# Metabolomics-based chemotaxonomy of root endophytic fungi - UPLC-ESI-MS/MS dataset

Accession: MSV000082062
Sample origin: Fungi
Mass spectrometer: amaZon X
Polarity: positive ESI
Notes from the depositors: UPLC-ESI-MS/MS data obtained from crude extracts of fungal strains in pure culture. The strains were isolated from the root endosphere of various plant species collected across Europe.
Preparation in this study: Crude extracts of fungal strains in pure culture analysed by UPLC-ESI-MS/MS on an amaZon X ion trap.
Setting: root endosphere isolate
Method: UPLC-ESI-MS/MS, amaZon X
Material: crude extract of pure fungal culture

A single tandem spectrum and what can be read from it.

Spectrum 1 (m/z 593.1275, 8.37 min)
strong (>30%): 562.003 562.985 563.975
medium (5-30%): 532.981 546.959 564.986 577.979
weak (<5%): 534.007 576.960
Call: Likely inorganic or metal-containing ion.
